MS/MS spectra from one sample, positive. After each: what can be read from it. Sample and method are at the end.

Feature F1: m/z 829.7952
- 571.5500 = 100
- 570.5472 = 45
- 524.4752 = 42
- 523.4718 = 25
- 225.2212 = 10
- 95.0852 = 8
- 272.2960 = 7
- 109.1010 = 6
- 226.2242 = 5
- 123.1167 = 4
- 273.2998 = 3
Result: Small ions: 109.1010 C8H13+, 95.0852 C7H11+. RT 1658 s.

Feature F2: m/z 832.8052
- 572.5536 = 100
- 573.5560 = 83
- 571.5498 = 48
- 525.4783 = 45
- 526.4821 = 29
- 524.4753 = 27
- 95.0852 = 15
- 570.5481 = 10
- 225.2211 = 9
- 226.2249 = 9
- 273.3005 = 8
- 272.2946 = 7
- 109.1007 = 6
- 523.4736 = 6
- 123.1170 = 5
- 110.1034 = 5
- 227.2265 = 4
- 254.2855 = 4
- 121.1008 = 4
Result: Small ions: 123.1170 C9H15+, 109.1007 C8H13+, 95.0852 C7H11+. RT 1659 s.

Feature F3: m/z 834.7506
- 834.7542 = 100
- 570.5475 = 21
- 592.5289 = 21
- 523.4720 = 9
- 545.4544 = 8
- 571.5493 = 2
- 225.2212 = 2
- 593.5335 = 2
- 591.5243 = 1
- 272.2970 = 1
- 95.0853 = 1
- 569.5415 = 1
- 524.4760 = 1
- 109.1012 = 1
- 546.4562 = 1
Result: Best ion formula, uncertain: C52H100NO6+. This scan alone may not settle the call. RT 1659 s.
Annotated peaks: 834.7542 C52H100NO6+ precursor; 592.5289 C37H70NO4+; 570.5475 C35H72NO4+; 523.4720 C33H63O4+; 225.2212 C15H29O+; 95.0853 C7H11+

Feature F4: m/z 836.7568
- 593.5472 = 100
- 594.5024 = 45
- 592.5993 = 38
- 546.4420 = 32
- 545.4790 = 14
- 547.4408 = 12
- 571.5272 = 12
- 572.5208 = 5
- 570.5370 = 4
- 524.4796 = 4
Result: Best ion formula, uncertain: C52H100NO6+. What was isolated is the M+2 isotope of that ion. RT 1660 s.

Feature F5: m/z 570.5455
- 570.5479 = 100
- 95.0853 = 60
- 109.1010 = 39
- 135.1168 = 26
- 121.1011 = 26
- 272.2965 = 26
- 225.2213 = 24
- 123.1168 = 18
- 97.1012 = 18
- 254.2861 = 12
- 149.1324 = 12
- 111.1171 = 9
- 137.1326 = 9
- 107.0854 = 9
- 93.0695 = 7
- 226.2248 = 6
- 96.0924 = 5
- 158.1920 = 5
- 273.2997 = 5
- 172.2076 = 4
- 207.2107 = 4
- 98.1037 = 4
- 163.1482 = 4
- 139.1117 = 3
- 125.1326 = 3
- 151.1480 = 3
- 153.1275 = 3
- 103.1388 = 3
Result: Small ions: 163.1482 C12H19+, 153.1275 C10H17O+, 151.1480 C11H19+, 149.1324 C11H17+, 139.1117 C9H15O+, 137.1326 C10H17+, 135.1168 C10H15+, 125.1326 C9H17+, 123.1168 C9H15+, 121.1011 C9H13+, 111.1171 C8H15+, 109.1010 C8H13+, 107.0854 C8H11+, 97.1012 C7H13+, 95.0853 C7H11+, 93.0695 C7H9+. Tentative formulas, best first: C35H72NO4+, score 0.49. RT 1662 s.

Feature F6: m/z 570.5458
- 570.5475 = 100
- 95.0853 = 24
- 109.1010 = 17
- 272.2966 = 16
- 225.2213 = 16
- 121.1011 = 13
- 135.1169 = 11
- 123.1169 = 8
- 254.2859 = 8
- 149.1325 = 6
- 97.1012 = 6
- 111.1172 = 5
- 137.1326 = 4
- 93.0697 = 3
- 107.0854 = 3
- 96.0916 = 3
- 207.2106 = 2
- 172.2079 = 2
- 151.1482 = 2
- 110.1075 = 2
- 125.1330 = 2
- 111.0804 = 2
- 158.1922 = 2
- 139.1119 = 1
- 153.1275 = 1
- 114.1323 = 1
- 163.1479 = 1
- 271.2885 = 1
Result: Small ions: 163.1479 C12H19+, 153.1275 C10H17O+, 151.1482 C11H19+, 149.1325 C11H17+, 139.1119 C9H15O+, 137.1326 C10H17+, 135.1169 C10H15+, 125.1330 C9H17+, 123.1169 C9H15+, 121.1011 C9H13+, 111.1172 C8H15+, 111.0804 C7H11O+, 109.1010 C8H13+, 107.0854 C8H11+, 97.1012 C7H13+, 95.0853 C7H11+, 93.0697 C7H9+. RT 1666 s.

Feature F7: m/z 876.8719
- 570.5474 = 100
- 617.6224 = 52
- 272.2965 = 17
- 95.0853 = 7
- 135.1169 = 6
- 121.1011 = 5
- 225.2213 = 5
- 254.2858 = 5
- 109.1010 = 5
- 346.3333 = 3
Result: Small ions: 135.1169 C10H15+, 121.1011 C9H13+, 95.0853 C7H11+. RT 1666 s.

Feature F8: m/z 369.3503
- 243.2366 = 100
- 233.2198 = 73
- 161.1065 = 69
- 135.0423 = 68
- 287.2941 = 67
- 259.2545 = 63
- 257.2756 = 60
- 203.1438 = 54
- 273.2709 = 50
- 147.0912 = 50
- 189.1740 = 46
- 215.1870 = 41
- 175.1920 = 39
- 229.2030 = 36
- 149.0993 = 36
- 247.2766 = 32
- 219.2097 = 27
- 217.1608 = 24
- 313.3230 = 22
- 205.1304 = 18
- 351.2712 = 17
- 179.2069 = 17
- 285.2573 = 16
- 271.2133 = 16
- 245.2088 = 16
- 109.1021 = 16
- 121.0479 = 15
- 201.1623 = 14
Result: Ion formula C27H45+; adduct and structure open. This scan alone may not settle the call. Some main peaks are unassigned, so the spectrum may be mixed. RT 1667 s.

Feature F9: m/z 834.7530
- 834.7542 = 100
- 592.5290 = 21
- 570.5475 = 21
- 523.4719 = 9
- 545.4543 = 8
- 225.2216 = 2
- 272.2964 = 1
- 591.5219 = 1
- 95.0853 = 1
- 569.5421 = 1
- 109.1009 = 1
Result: Best ion formula, uncertain: C52H100NO6+. This scan alone may not settle the call. RT 1669 s.
Annotated peaks: 834.7542 C52H100NO6+ precursor; 592.5290 C37H70NO4+; 570.5475 C35H72NO4+; 523.4719 C33H63O4+; 225.2216 C15H29O+; 95.0853 C7H11+

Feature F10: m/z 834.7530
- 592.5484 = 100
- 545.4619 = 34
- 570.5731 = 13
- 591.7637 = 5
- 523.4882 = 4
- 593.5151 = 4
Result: Best ion formula, uncertain: C52H100NO6+. This scan alone may not settle the call. RT 1669 s.

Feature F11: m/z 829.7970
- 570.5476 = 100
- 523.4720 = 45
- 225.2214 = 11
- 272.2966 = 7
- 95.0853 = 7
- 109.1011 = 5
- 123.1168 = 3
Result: Small ions: 109.1011 C8H13+, 95.0853 C7H11+. RT 1671 s.

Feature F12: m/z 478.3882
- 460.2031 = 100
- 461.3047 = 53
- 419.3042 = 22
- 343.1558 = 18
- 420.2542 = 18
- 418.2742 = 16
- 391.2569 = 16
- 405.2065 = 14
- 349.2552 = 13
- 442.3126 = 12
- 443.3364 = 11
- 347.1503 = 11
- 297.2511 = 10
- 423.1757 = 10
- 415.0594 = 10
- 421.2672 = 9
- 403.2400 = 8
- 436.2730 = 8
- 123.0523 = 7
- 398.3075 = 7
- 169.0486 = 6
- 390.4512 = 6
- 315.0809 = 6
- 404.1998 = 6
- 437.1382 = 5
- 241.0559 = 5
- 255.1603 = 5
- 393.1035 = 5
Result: Ion formula C29H52NO4+; adduct and structure open. This scan alone may not settle the call. Some main peaks are unassigned, so the spectrum may be mixed. RT 1673 s.

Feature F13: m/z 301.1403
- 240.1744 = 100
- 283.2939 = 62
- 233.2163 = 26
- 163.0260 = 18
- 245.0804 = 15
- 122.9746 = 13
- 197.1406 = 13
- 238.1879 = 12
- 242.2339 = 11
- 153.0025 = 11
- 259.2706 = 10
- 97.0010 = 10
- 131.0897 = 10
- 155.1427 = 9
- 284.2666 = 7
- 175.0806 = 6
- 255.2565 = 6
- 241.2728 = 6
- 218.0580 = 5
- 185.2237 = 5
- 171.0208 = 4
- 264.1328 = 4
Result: Ion formula C16H22NaO4+; adduct and structure open. This ion alone may not settle the call. RT 1675 s.

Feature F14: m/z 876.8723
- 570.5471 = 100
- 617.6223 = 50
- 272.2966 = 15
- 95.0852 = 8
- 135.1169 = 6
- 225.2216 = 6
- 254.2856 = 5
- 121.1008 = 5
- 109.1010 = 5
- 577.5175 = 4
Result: Small ions: 135.1169 C10H15+, 95.0852 C7H11+. RT 1676 s.

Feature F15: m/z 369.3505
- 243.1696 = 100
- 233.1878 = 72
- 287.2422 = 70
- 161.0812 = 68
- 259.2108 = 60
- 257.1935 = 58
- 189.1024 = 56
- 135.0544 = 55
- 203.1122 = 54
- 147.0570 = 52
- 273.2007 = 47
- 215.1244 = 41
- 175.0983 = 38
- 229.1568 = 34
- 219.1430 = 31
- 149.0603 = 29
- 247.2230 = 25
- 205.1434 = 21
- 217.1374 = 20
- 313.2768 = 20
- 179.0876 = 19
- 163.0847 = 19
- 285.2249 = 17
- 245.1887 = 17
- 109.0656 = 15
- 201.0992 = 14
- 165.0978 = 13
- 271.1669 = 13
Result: Ion formula C27H45+; adduct and structure open. This scan alone may not settle the call. Some main peaks are unassigned, so the spectrum may be mixed. RT 1678 s.

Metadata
Organism or sample type: Homo sapiens
Acquired on: LTQ Velos ETD
Clinical group: undiagnosed disease patient or family member
Material: cerebrospinal fluid
Method: lipidomics LC-MS/MS positive mode
Project: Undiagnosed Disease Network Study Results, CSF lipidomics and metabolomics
